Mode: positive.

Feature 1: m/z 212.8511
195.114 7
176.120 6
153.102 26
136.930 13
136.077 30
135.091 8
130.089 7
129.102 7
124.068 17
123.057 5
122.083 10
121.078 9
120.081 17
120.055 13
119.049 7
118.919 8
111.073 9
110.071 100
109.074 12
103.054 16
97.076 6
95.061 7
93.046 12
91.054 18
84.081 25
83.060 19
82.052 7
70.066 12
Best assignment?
Formula: undetermined. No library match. Observed at 16 s.

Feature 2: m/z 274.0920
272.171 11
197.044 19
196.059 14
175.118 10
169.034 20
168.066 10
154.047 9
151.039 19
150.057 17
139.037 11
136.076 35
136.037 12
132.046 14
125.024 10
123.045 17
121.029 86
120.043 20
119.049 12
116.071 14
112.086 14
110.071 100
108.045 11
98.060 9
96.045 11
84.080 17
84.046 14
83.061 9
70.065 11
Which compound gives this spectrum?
Tentative composition C11H16NO7+. Observed at 18 s.
Chance of each structure for C11H17NO8 [M+H-H2O]+: 5-N-Acetyl-2-deoxy-2,3-didehydro-neuraminic acid, CC(=O)NC1C(O)C=C(C(=O)O)OC1C(O)C(O)CO 0.47; none of these 0.53
Annotated peaks: 197.044 = C9H9O5+ loss of C2H7NO2; 196.059 = C9H10NO4+ loss of C2H6O3; 169.034 = C4H9O7+; 168.066 = C8H10NO3+; 151.039 = C8H7O3+; 136.076 = C8H10NO+; 136.037 = C7H6NO2+; 125.024 = C6H5O3+; 123.045 = C7H7O2+; 121.029 = C7H5O2+; 120.043 = C7H6NO+; 119.049 = C8H7O+; 116.071 = C5H10NO2+; 108.045 = C6H6NO+; 98.060 = C5H8NO+; 96.045 = C5H6NO+; 84.080 = C5H10N+; 70.065 = C4H8N+

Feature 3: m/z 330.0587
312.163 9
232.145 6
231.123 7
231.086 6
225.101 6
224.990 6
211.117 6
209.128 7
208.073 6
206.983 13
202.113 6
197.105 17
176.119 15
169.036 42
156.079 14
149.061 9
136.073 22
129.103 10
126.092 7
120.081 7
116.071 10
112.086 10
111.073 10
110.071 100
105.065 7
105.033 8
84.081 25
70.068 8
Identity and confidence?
Fragments with one fitting formula: 129.103 C6H13N2O+, 126.092 C7H12NO+, 120.081 C8H10N+, 116.071 C5H10NO2+, 84.081 C5H10N+. Formula: undetermined. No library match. Observed at 18 s.

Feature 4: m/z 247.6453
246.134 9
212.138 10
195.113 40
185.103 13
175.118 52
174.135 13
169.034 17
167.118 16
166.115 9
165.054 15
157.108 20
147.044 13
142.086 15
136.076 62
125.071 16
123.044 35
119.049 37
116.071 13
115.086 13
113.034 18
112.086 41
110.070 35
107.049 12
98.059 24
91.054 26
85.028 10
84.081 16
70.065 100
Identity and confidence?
Formula: undetermined. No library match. Observed at 20 s.

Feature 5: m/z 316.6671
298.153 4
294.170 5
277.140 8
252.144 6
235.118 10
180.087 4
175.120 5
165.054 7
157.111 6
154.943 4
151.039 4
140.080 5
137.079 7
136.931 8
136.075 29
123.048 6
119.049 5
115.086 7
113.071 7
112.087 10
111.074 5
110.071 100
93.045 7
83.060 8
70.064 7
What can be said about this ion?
Fragments with one fitting formula: 115.086 C5H11N2O+, 113.071 C5H9N2O+, 83.060 C4H7N2+, 70.064 C4H8N+. Formula: undetermined. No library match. Observed at 25 s.

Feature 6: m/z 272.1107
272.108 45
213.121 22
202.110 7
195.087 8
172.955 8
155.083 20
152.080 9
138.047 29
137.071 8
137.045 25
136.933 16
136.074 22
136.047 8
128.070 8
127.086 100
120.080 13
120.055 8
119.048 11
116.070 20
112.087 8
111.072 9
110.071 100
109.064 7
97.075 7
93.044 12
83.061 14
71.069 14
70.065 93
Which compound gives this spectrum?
Fragments with one fitting formula: 116.070 C5H10NO2+, 83.061 C4H7N2+, 70.065 C4H8N+. Formula: undetermined. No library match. Observed at 29 s.

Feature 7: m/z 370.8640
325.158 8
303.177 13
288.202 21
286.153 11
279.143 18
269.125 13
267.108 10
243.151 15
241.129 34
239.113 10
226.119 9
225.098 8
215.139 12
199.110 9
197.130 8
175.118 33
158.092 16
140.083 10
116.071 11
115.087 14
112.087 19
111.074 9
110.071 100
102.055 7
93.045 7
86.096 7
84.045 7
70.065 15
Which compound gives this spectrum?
Fragments with one fitting formula: 116.071 C5H10NO2+, 115.087 C5H11N2O+, 102.055 C4H8NO2+, 86.096 C5H12N+, 84.045 C4H6NO+, 70.065 C4H8N+. Formula: undetermined. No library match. Observed at 29 s.

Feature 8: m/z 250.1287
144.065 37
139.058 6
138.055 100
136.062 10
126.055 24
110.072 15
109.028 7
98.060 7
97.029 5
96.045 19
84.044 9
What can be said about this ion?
[M+H]+ of C10H19NO6; best candidate, uncertain: CCOC1OC(CO)C(O)C(O)C1NC(C)=O. Class: Organooxygen compounds. Observed at 29 s.
Chance of each structure for C10H19NO6 [M+H]+: CCOC1OC(CO)C(O)C(O)C1NC(C)=O 0.63; none of these 0.37
Annotated peaks: 144.065 = C6H10NO3+; 138.055 = C7H8NO2+; 126.055 = C6H8NO2+; 109.028 = C6H5O2+; 98.060 = C5H8NO+; 97.029 = C5H5O2+; 96.045 = C5H6NO+; 84.044 = C4H6NO+

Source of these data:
Sample origin: Homo sapiens
MS platform: maXis
Extract: methanol
Treatment: before tooth brushing
Material: saliva
Time: time point 7
Study: SEED - Saliva Metabolomics
MassIVE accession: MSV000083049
